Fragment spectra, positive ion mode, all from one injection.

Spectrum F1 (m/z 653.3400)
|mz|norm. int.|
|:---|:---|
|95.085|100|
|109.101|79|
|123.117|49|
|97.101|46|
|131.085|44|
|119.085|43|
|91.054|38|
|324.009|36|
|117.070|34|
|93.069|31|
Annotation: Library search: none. No formula scored well. By mass alone: 131.085 C10H11+, 123.117 C9H15+, 109.101 C8H13+, 97.101 C7H13+, 95.085 C7H11+. tR 52.8 min.

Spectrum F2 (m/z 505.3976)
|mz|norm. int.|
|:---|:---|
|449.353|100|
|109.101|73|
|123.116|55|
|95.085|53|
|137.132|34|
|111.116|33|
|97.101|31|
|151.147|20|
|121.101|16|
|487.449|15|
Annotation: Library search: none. No formula scored well. By mass alone: 137.132 C10H17+, 123.116 C9H15+, 111.116 C8H15+, 109.101 C8H13+, 95.085 C7H11+. tR 52.9 min.

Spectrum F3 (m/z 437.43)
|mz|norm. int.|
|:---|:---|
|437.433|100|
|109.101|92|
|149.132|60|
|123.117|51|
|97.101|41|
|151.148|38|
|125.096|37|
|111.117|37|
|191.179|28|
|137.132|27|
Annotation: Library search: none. No formula scored well. By mass alone: 151.148 C11H19+, 149.132 C11H17+, 123.117 C9H15+, 109.101 C8H13+, 97.101 C7H13+. tR 53.0 min.

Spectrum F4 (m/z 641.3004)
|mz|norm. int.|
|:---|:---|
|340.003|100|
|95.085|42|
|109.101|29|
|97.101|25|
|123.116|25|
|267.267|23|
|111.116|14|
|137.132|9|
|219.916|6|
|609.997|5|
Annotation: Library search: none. No formula scored well. By mass alone: 123.116 C9H15+, 111.116 C8H15+, 109.101 C8H13+, 97.101 C7H13+, 95.085 C7H11+. tR 53.2 min.

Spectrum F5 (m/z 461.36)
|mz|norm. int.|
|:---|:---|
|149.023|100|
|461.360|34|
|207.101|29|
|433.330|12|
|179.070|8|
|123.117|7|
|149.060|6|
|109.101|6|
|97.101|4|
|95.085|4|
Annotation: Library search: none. No formula scored well. By mass alone: 123.117 C9H15+, 109.101 C8H13+. tR 53.2 min.

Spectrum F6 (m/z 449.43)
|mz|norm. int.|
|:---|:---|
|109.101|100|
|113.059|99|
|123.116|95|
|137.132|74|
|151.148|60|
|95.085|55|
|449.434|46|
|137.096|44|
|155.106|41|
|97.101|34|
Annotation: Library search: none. No formula scored well. By mass alone: 151.148 C11H19+, 137.132 C10H17+, 123.116 C9H15+, 113.059 C6H9O2+, 109.101 C8H13+. tR 54.2 min.

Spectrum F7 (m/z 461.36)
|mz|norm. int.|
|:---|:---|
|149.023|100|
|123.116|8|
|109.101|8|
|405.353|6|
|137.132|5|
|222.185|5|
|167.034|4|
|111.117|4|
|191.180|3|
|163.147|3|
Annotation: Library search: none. No formula scored well. By mass alone: 137.132 C10H17+, 123.116 C9H15+, 109.101 C8H13+. tR 54.3 min.

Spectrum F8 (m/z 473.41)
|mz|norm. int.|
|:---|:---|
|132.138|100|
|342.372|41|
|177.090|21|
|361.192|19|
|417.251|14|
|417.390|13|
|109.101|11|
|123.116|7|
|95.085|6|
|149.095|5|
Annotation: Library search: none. No formula scored well. By mass alone: 132.138 C7H18NO+, 123.116 C9H15+, 109.101 C8H13+, 95.085 C7H11+. tR 54.4 min.

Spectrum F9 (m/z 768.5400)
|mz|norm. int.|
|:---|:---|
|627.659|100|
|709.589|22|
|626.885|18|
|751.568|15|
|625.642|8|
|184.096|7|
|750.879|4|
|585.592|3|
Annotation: Tentative composition C43H77NO8P+. The selected precursor is its M+2 isotope peak. tR 54.5 min.

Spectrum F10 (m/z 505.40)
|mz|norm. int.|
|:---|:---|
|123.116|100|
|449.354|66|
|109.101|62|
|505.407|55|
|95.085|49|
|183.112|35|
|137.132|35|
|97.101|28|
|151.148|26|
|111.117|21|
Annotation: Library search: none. No formula scored well. By mass alone: 137.132 C10H17+, 123.116 C9H15+, 109.101 C8H13+, 97.101 C7H13+, 95.085 C7H11+. tR 54.7 min.

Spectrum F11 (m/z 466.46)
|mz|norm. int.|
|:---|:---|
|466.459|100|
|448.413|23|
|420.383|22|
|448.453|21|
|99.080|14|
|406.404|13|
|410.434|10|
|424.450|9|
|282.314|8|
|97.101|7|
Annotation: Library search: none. No formula scored well. By mass alone: 99.080 C6H11O+, 97.101 C7H13+. tR 54.7 min.

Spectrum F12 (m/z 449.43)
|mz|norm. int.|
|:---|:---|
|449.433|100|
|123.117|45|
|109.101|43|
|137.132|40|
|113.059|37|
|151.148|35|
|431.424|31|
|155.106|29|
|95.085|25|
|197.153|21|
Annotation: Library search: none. No formula scored well. By mass alone: 151.148 C11H19+, 137.132 C10H17+, 123.117 C9H15+, 113.059 C6H9O2+, 109.101 C8H13+. tR 55.2 min.

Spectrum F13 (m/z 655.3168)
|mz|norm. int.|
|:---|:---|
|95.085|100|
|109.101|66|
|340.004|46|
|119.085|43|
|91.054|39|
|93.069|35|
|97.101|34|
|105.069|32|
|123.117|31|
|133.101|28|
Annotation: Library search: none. No formula scored well. By mass alone: 119.085 C9H11+, 109.101 C8H13+, 95.085 C7H11+, 93.069 C7H9+, 91.054 C7H7+. tR 55.5 min.

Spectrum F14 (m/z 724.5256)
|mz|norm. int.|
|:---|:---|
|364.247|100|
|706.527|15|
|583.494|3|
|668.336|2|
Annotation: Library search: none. No formula scored well. tR 55.7 min.

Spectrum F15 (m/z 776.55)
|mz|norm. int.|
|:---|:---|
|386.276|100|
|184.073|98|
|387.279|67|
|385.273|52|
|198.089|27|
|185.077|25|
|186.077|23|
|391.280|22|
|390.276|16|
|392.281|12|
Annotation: Tentative composition C45H77NO7P+. The selected precursor is its M+2 isotope peak. (p = 0.62). tR 55.7 min.

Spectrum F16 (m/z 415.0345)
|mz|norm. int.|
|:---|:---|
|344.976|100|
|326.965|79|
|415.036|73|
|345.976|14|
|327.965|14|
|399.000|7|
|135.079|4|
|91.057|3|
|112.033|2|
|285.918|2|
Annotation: Likely inorganic or metal-containing ion. (p = 0.80). tR 55.8 min.

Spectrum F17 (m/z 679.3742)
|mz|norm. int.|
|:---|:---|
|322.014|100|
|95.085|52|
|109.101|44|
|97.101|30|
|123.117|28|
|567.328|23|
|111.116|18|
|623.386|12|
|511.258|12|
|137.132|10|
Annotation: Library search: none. No formula scored well. By mass alone: 123.117 C9H15+, 111.116 C8H15+, 109.101 C8H13+, 97.101 C7H13+, 95.085 C7H11+. tR 55.9 min.

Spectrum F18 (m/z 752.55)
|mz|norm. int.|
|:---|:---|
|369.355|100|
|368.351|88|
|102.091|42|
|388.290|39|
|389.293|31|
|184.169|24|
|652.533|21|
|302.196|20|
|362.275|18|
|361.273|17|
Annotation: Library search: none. No formula scored well. By mass alone: 102.091 C5H12NO+. tR 56.2 min.

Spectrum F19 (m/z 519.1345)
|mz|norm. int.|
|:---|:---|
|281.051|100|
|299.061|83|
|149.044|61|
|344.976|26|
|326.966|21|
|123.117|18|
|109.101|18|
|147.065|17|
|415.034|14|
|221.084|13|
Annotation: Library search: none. No formula scored well. By mass alone: 149.044 C5H9O5+, 123.117 C9H15+, 109.101 C8H13+. tR 56.2 min.

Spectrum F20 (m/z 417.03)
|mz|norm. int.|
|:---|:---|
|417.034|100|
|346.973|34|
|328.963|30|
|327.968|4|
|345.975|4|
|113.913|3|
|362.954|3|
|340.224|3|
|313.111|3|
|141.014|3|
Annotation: Likely inorganic or metal-containing ion. (p = 0.80). tR 56.2 min.

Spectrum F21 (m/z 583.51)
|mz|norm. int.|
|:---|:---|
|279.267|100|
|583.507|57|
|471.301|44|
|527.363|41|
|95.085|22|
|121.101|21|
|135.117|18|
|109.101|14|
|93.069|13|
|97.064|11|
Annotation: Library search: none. No formula scored well. By mass alone: 135.117 C10H15+, 121.101 C9H13+, 109.101 C8H13+, 95.085 C7H11+, 93.069 C7H9+. tR 56.3 min.

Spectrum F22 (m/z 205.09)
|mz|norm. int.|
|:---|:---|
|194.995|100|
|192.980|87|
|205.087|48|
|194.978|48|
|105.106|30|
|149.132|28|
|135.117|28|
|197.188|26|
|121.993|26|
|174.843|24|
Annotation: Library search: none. No formula scored well. tR 56.5 min.

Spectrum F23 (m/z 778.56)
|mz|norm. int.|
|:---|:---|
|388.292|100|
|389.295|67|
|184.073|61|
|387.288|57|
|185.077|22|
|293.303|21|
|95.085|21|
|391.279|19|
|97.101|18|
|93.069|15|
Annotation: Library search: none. No formula scored well. By mass alone: 97.101 C7H13+, 95.085 C7H11+, 93.069 C7H9+. tR 56.9 min.

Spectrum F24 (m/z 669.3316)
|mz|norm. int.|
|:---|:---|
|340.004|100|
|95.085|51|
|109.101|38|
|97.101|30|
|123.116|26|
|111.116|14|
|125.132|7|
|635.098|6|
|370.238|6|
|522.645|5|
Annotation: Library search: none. No formula scored well. By mass alone: 123.116 C9H15+, 111.116 C8H15+, 109.101 C8H13+, 97.101 C7H13+, 95.085 C7H11+. tR 56.9 min.

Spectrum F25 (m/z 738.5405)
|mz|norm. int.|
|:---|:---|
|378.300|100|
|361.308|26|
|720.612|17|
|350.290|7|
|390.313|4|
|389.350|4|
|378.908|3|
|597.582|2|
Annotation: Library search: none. No formula scored well. tR 57.0 min.

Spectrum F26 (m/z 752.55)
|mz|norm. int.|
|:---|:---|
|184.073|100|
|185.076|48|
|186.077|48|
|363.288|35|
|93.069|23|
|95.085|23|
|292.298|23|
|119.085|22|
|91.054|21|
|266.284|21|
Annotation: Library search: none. No formula scored well. By mass alone: 119.085 C9H11+, 95.085 C7H11+, 93.069 C7H9+, 91.054 C7H7+. tR 57.3 min.

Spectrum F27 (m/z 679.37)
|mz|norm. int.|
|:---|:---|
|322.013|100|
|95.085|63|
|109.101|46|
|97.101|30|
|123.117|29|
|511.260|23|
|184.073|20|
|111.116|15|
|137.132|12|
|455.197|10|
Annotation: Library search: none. No formula scored well. By mass alone: 123.117 C9H15+, 111.116 C8H15+, 109.101 C8H13+, 97.101 C7H13+, 95.085 C7H11+. tR 57.4 min.

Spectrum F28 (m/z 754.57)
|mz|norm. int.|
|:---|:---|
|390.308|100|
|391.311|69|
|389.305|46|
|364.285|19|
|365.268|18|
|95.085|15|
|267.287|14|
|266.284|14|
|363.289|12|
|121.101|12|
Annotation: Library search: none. No formula scored well. By mass alone: 121.101 C9H13+, 95.085 C7H11+. tR 57.9 min.

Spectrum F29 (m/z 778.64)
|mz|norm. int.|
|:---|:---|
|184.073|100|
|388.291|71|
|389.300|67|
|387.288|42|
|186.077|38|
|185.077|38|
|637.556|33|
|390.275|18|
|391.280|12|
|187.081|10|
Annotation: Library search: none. No formula scored well. tR 57.9 min.

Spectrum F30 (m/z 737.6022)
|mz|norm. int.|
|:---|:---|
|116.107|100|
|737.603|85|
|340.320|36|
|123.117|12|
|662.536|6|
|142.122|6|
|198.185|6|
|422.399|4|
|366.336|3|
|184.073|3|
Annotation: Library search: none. No formula scored well. By mass alone: 142.122 C8H16NO+, 123.117 C9H15+, 116.107 C6H14NO+. tR 58.5 min.

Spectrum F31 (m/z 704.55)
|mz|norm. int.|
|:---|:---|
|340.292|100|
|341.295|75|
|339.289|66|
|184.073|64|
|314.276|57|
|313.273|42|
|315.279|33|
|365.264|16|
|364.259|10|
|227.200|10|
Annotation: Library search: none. No formula scored well. tR 58.5 min.

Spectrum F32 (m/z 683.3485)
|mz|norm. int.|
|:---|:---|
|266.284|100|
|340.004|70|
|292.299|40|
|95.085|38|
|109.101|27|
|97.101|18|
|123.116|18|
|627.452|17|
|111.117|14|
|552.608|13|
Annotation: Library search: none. No formula scored well. By mass alone: 123.116 C9H15+, 111.117 C8H15+, 109.101 C8H13+, 97.101 C7H13+, 95.085 C7H11+. tR 58.6 min.

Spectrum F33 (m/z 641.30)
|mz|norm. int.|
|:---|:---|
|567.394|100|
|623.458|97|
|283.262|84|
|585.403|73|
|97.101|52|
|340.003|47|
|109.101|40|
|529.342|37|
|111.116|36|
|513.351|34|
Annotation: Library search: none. No formula scored well. By mass alone: 111.116 C8H15+, 109.101 C8H13+, 97.101 C7H13+. tR 58.6 min.

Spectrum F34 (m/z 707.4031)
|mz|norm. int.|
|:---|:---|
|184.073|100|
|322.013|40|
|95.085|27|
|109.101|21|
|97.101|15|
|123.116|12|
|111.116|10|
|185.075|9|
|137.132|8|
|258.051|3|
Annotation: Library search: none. No formula scored well. By mass alone: 123.116 C9H15+, 111.116 C8H15+, 109.101 C8H13+, 97.101 C7H13+, 95.085 C7H11+. tR 58.8 min.

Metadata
Sample origin: Homo sapiens
Instrument: LTQ Orbitrap Velos
Sample: treatment: mock infection; extract: MPLEx chloroform phase (lipids); method: lipidomics, positive mode, HSS T3 column, LTQ Orbitrap Velos; material: primary human microvascular endothelial cells; time: 36 h
Title: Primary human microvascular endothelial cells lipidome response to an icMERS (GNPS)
Tags: omics, lipidomics, MERS-CoV
Accession: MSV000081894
